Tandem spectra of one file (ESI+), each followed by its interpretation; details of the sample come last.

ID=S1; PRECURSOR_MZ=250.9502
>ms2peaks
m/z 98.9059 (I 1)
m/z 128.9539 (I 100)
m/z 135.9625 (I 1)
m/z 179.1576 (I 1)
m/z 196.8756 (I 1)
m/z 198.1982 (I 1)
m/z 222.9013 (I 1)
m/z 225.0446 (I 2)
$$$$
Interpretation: Likely inorganic or metal-containing ion. Estimated probability 0.65. RT = 2.8 min

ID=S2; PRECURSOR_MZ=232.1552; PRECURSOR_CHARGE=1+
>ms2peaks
m/z 99.9951 (I 6)
m/z 107.0707 (I 100) [C4H11O3+]
m/z 109.9653 (I 5)
m/z 126.0325 (I 5)
m/z 126.8710 (I 5)
m/z 170.1180 (I 54) [C9H16NO2+]
m/z 173.1088 (I 12)
m/z 174.9537 (I 9)
m/z 186.8122 (I 6)
m/z 227.1168 (I 5)
$$$$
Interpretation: Ion formula C11H22NO4+; adduct and structure open. A better scan would help confirm this. Estimated probability 0.94. RT = 3.0 min

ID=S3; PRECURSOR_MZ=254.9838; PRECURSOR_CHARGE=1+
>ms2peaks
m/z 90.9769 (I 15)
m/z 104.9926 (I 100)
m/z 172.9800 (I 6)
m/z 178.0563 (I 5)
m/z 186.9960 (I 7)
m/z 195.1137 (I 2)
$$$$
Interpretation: Reads as salt cluster ion (C5H7O6Na4+). Estimated probability 0.97. RT = 2.7 min

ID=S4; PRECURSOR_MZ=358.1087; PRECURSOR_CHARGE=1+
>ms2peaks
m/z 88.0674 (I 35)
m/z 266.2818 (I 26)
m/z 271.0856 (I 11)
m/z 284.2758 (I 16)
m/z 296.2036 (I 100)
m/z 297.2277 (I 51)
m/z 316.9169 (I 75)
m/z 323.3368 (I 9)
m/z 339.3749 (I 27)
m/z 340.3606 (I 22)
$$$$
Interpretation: Tentative composition C16H22Cl2N3O2+. A better scan would help confirm this. Much of the strong signal is not assigned to this ion. RT = 3.1 min

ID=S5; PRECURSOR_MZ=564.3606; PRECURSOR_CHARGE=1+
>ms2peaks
m/z 114.0859 (I 4)
m/z 115.0575 (I 8)
m/z 117.0918 (I 5) [C6H13O2+]
m/z 133.0863 (I 100) [C6H13O3+ (*CCOCCOCCO)]
m/z 177.1129 (I 23) [C8H17O4+ (*CCOCCOCCOCCO)]
m/z 327.2048 (I 5)
m/z 391.8123 (I 5)
m/z 468.1675 (I 4)
m/z 480.0983 (I 4)
m/z 539.2493 (I 5)
$$$$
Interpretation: Likely dodecaethylene glycol, OCCOCCOCCOCCOCCOCCOCCOCCOCCOCCOCCOCCO (C24H50O13, [M+NH4]+). A better scan would help confirm this. Estimated probability 0.72. RT = 2.4 min.
Chance of each structure for C24H50O13 [M+NH4]+: dodecaethylene glycol, OCCOCCOCCOCCOCCOCCOCCOCCOCCOCCOCCOCCO 0.72; OCCOCCOCCOCCOCCOCCCCOCCOCCOCCOCCOCCOO 0.03; not listed 0.25

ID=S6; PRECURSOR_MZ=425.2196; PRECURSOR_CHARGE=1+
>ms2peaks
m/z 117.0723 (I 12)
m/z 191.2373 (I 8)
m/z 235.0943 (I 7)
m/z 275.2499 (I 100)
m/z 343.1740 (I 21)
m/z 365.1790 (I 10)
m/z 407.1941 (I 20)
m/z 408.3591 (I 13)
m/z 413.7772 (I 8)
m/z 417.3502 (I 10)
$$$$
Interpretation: Tentative composition C23H29N4O4+. A better scan would help confirm this. Much of the strong signal is not assigned to this ion. RT = 3.2 min

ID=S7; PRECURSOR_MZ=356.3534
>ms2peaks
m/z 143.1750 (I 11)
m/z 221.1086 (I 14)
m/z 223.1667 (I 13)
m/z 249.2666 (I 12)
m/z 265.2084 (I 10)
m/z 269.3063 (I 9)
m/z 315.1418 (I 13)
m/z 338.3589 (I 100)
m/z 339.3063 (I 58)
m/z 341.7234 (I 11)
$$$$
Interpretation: Tentative composition C22H46NO2+. Much of the strong signal is not assigned to this ion. RT = 3.0 min

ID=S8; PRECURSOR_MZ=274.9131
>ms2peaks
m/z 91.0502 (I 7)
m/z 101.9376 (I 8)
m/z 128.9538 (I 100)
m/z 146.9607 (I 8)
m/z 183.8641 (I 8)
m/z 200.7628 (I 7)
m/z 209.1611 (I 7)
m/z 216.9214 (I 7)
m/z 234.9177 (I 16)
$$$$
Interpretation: Likely inorganic or metal-containing ion. Estimated probability 0.65. RT = 2.9 min

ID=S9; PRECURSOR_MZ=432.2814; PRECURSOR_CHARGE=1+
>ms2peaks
m/z 115.0566 (I 25)
m/z 117.0916 (I 3)
m/z 133.0864 (I 100) [C6H13O3+ (*CCOCCOCCO)]
m/z 159.0828 (I 18)
m/z 177.1127 (I 30) [C8H17O4+ (*CCOCCOCCOCCO)]
m/z 203.1094 (I 13)
m/z 221.1398 (I 2)
m/z 323.9742 (I 3)
m/z 327.1997 (I 2)
m/z 415.2554 (I 10) [C18H39O10+]
$$$$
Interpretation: Likely Nonaethylene glycol, OCCOCCOCCOCCOCCOCCOCCOCCOCCO (C18H38O10, [M+NH4]+). Class: Organooxygen compounds. Estimated probability 0.79. RT = 2.4 min.
Chance of each structure for C18H38O10 [M+NH4]+: Nonaethylene glycol, OCCOCCOCCOCCOCCOCCOCCOCCOCCO 0.79; not listed 0.21

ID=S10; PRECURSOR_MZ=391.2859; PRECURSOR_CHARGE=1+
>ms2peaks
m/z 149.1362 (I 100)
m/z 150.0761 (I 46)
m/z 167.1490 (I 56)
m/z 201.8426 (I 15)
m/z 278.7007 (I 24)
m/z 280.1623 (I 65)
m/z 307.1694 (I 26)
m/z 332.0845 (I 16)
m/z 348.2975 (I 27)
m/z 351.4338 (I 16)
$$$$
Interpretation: Tentative composition C24H39O4+. A better scan would help confirm this. Much of the strong signal is not assigned to this ion. RT = 2.1 min

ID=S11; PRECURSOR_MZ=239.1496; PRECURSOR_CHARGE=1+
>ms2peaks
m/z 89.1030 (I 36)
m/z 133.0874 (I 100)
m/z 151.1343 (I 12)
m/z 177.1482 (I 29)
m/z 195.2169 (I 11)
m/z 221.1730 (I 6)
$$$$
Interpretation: Ion formula C10H23O6+; adduct and structure open. A better scan would help confirm this. RT = 2.4 min

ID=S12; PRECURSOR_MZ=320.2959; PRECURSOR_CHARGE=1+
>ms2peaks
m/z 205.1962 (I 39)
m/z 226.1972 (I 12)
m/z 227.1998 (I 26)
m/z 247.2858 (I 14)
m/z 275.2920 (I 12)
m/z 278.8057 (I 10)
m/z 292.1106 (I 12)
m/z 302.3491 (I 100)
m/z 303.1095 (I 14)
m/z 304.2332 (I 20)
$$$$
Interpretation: Tentative composition C21H38NO+. A better scan would help confirm this. Much of the strong signal is not assigned to this ion. RT = 3.3 min

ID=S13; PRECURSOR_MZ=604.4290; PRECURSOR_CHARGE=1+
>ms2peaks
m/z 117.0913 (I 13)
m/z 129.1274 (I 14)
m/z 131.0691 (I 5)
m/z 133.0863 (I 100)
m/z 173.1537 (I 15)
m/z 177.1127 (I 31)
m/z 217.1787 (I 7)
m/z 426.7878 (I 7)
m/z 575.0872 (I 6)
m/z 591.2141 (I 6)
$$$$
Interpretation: By mass alone: 133.0863 C6H13O3+, 129.1274 C8H17O+, 117.0913 C6H13O2+. RT = 3.4 min

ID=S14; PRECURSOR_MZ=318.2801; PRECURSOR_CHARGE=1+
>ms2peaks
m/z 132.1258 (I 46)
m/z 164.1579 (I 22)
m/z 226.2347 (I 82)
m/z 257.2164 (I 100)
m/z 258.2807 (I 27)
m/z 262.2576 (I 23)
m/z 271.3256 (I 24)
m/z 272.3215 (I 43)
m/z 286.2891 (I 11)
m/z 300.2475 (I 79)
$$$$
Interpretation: Tentative composition C21H36NO+. A better scan would help confirm this. Much of the strong signal is not assigned to this ion. RT = 3.2 min

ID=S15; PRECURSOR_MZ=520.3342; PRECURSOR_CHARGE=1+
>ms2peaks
m/z 115.0563 (I 5)
m/z 131.0707 (I 6) [C6H11O3+]
m/z 133.0863 (I 100) [C6H13O3+ (*CCOCCOCCO)]
m/z 175.0967 (I 5) [C8H15O4+]
m/z 177.1126 (I 24) [C8H17O4+ (*CCOCCOCCOCCO)]
m/z 221.1390 (I 6) [C10H21O5+ (*CCOCCOCCOCCOCCO)]
m/z 264.2690 (I 18) [C18H34N+]
m/z 280.2640 (I 7) [C18H34NO+]
m/z 483.7128 (I 3)
m/z 502.4987 (I 16)
$$$$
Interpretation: Likely undecaethylene glycol, OCCOCCOCCOCCOCCOCCOCCOCCOCCOCCOCCO (C22H46O12, [M+NH4]+). Estimated probability 0.83. RT = 2.3 min.
Chance of each structure for C22H46O12 [M+NH4]+: undecaethylene glycol, OCCOCCOCCOCCOCCOCCOCCOCCOCCOCCOCCO 0.83; not listed 0.17

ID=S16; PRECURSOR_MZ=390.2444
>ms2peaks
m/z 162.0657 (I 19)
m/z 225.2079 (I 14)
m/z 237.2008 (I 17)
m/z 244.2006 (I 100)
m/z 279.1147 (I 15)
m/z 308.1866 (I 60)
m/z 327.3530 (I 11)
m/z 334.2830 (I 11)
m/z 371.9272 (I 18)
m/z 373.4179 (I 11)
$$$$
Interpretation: Tentative composition C26H32NO2+. A better scan would help confirm this. Much of the strong signal is not assigned to this ion. RT = 3.4 min

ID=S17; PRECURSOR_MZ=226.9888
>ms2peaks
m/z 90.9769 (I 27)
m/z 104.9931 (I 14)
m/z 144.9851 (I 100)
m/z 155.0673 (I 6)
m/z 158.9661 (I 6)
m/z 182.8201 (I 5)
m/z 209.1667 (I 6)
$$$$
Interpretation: Likely inorganic or metal-containing ion. Estimated probability 0.80. RT = 2.7 min

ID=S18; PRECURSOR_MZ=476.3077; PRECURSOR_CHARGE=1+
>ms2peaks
m/z 115.0564 (I 27)
m/z 131.0704 (I 4) [C6H11O3+]
m/z 133.0864 (I 100) [C6H13O3+ (*CCOCCOCCO)]
m/z 159.0827 (I 22)
m/z 177.1129 (I 28) [C8H17O4+ (*CCOCCOCCOCCO)]
m/z 203.1085 (I 8)
m/z 314.3416 (I 3)
m/z 323.0153 (I 3)
m/z 446.1267 (I 3)
m/z 459.2808 (I 8) [C20H43O11+]
$$$$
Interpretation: Likely decaethylene glycol, OCCOCCOCCOCCOCCOCCOCCOCCOCCOCCO (C20H42O11, [M+NH4]+). A better scan would help confirm this. Estimated probability 0.72. RT = 2.5 min.
Chance of each structure for C20H42O11 [M+NH4]+: decaethylene glycol, OCCOCCOCCOCCOCCOCCOCCOCCOCCOCCO 0.72; not listed 0.28

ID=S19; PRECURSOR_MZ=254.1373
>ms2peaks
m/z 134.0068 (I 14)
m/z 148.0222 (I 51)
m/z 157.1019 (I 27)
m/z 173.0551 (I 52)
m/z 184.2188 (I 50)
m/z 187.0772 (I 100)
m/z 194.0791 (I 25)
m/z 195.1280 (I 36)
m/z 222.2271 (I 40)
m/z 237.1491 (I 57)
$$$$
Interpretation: Tentative composition C11H21NNaO4+. This ion alone may not settle the call. Much of the strong signal is not assigned to this ion. RT = 2.7 min

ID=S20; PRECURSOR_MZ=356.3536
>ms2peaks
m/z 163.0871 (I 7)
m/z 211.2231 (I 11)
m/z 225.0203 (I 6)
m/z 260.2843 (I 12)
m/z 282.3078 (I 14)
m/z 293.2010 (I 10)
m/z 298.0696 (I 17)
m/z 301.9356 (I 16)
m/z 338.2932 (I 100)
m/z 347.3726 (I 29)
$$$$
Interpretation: Tentative composition C22H46NO2+. A better scan would help confirm this. Much of the strong signal is not assigned to this ion. RT = 2.2 min

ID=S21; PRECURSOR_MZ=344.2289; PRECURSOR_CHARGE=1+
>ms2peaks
m/z 115.0562 (I 13)
m/z 126.9221 (I 7)
m/z 133.0866 (I 100) [C6H13O3+ (*CCOCCOCCO)]
m/z 177.1125 (I 29) [C8H17O4+ (*CCOCCOCCOCCO)]
m/z 203.1089 (I 15)
m/z 232.1336 (I 6)
m/z 286.3490 (I 6)
m/z 305.7159 (I 6)
m/z 314.0583 (I 6)
m/z 327.2037 (I 34)
$$$$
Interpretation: Likely heptaethylene glycol, OCCOCCOCCOCCOCCOCCOCCO (C14H30O8, [M+NH4]+). A better scan would help confirm this. Estimated probability 0.88. RT = 2.5 min.
Chance of each structure for C14H30O8 [M+NH4]+: heptaethylene glycol, OCCOCCOCCOCCOCCOCCOCCO 0.88; not listed 0.12

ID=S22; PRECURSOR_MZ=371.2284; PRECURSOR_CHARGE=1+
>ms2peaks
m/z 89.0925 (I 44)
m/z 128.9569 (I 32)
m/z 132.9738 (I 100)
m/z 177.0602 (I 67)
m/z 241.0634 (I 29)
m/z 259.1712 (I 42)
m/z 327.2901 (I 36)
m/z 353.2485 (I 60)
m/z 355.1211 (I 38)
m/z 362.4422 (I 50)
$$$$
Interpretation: Tentative composition C16H35O9+. A better scan would help confirm this. Much of the strong signal is not assigned to this ion. RT = 2.4 min

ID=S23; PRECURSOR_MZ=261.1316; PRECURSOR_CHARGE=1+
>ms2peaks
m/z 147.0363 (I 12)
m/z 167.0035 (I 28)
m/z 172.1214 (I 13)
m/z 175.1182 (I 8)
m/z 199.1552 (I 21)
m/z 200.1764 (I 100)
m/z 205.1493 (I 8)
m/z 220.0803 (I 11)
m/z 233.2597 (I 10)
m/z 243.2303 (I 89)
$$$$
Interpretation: Ion formula C10H22NaO6+; adduct and structure open. This ion alone may not settle the call. Much of the strong signal is not assigned to this ion. RT = 2.4 min

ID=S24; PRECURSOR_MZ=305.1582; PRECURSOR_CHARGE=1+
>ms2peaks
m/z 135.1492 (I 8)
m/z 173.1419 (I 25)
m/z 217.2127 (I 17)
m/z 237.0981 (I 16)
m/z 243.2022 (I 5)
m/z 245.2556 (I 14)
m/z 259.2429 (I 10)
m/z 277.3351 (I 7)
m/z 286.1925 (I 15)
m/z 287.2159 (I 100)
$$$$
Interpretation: Tentative composition C12H26NaO7+. This ion alone may not settle the call. Much of the strong signal is not assigned to this ion. RT = 2.7 min

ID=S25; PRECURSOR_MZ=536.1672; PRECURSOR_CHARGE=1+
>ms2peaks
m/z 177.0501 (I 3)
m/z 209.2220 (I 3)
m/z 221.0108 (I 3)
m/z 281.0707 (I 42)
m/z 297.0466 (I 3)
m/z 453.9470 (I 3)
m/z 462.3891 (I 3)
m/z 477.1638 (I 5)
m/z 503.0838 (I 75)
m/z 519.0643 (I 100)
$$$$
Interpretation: Likely siloxane background ion. A better scan would help confirm this. Estimated probability 0.93. RT = 2.0 min

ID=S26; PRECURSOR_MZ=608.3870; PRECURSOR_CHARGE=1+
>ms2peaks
m/z 115.0560 (I 5)
m/z 131.0701 (I 9) [C6H11O3+]
m/z 133.0864 (I 100) [C6H13O3+ (*CCOCCOCCO)]
m/z 177.1120 (I 25) [C8H17O4+ (*CCOCCOCCOCCO)]
m/z 184.0739 (I 13) [C9H12O4+•]
m/z 197.8041 (I 5)
m/z 286.3048 (I 5)
m/z 329.9982 (I 6)
m/z 430.9449 (I 5)
m/z 578.4449 (I 5)
$$$$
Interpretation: Likely HO-PEG13-OH, OCCOCCOCCOCCOCCOCCOCCOCCOCCOCCOCCOCCOCCO (C26H54O14, [M+NH4]+). A better scan would help confirm this. Estimated probability 0.73. RT = 2.4 min.
Chance of each structure for C26H54O14 [M+NH4]+: HO-PEG13-OH, OCCOCCOCCOCCOCCOCCOCCOCCOCCOCCOCCOCCOCCO 0.73; not listed 0.27

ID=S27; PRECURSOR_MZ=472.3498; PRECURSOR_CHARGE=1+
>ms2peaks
m/z 117.0912 (I 11) [C6H13O2+]
m/z 129.1276 (I 11) [C8H17O+]
m/z 133.0862 (I 100) [C6H13O3+]
m/z 173.1540 (I 22) [C10H21O2+]
m/z 177.1127 (I 32) [C8H17O4+]
m/z 217.1795 (I 10)
m/z 221.1404 (I 5)
m/z 327.2062 (I 4)
m/z 371.2307 (I 5)
m/z 455.3268 (I 6)
$$$$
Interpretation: [M+NH4]+ of C22H46O9; best candidate, uncertain: CCCCCCOCCOCCOCCOCCOCCOCCOCCOCCO. Estimated probability 0.66. RT = 3.5 min.
Chance of each structure for C22H46O9 [M+NH4]+: CCCCCCOCCOCCOCCOCCOCCOCCOCCOCCO 0.66; CCC(C)CCOCCOCCOCCOCCOCCOCCOCCOCCO 0.08; not listed 0.26

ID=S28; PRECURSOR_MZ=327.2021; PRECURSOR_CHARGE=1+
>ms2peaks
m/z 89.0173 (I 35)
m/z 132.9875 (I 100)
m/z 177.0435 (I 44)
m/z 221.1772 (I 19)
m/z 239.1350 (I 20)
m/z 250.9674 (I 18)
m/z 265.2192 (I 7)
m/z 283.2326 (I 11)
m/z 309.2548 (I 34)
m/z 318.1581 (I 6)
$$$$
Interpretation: Ion formula C14H31O8+; adduct and structure open. A better scan would help confirm this. Much of the strong signal is not assigned to this ion. RT = 2.5 min

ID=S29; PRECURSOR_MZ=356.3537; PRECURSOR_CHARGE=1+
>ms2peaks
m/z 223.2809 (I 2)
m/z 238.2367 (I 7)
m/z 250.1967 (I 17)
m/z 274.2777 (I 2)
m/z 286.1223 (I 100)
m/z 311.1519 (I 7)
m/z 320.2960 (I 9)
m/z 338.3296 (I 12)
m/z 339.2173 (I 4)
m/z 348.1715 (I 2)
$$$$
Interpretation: Tentative composition C22H46NO2+. A better scan would help confirm this. Much of the strong signal is not assigned to this ion. RT = 3.3 min

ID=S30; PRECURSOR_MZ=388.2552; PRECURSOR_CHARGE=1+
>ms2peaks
m/z 115.0565 (I 29)
m/z 133.0864 (I 100) [C6H13O3+ (*CCOCCOCCO)]
m/z 159.0828 (I 23)
m/z 177.1125 (I 30) [C8H17O4+ (*CCOCCOCCOCCO)]
m/z 187.9416 (I 3)
m/z 203.1097 (I 12)
m/z 220.2179 (I 3)
m/z 276.7773 (I 3)
m/z 283.1768 (I 5) [C12H27O7+ (*OCCOCCOCCOCCOCCOCCO)]
m/z 371.2294 (I 21) [C16H35O9+]
$$$$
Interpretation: Likely Octaethylene glycol, OCCOCCOCCOCCOCCOCCOCCOCCO (C16H34O9, [M+NH4]+). A better scan would help confirm this. Estimated probability 0.72. RT = 2.5 min.
Chance of each structure for C16H34O9 [M+NH4]+: Octaethylene glycol, OCCOCCOCCOCCOCCOCCOCCOCCO 0.72; not listed 0.28

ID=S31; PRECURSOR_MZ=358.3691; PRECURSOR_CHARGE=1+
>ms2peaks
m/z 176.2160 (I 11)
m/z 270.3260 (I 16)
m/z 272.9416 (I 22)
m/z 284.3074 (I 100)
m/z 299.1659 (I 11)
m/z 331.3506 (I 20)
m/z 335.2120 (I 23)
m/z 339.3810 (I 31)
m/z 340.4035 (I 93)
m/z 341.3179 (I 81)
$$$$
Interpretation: [M+NH4]+ of C22H44O2; a weak lead is Butyl stearate, CCCCCCCCCCCCCCCCCC(=O)OCCCC or something close to it. Much of the strong signal is not assigned to this ion. RT = 2.1 min

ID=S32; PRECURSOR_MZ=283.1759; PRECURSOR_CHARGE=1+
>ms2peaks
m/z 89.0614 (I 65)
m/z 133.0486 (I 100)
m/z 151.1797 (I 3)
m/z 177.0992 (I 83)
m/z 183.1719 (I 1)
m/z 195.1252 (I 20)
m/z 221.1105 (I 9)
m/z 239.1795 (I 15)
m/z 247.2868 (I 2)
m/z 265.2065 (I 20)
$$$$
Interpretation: Tentative composition C12H27O7+. Much of the strong signal is not assigned to this ion. RT = 2.4 min

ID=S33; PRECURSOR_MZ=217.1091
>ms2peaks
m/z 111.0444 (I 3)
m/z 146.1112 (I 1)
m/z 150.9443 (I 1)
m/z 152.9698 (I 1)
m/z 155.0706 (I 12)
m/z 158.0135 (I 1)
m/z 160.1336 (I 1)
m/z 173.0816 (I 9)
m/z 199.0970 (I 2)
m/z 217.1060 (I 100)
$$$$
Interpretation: By mass alone: 173.0816 C8H13O4+, 155.0706 C8H11O3+, 111.0444 C6H7O2+. RT = 2.8 min

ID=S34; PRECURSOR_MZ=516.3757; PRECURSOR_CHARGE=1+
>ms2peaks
m/z 117.0915 (I 11) [C6H13O2+]
m/z 129.1280 (I 12) [C8H17O+]
m/z 131.0712 (I 3)
m/z 133.0864 (I 100) [C6H13O3+]
m/z 161.1188 (I 3)
m/z 173.1541 (I 20) [C10H21O2+]
m/z 177.1128 (I 32) [C8H17O4+]
m/z 217.1805 (I 8) [C12H25O3+]
m/z 221.1409 (I 4)
m/z 499.3466 (I 3)
$$$$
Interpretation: [M+NH4]+ of C24H50O10; best candidate, uncertain: CCCCCCOCCOCCOCCOCCOCCOCCOCCOCCOCCO. Estimated probability 0.62. RT = 3.4 min.
Chance of each structure for C24H50O10 [M+NH4]+: CCCCCCOCCOCCOCCOCCOCCOCCOCCOCCOCCO 0.62; CCC(C)CCOCCOCCOCCOCCOCCOCCOCCOCCOCCO (in silico) 0.03; not listed 0.35

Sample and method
Sample origin: Homo sapiens
Acquired on: LTQ Orbitrap Velos
This injection: strain: HEK293T; time: 48 h; material: cells; treatment: viral protein orf9b plasmid
Project: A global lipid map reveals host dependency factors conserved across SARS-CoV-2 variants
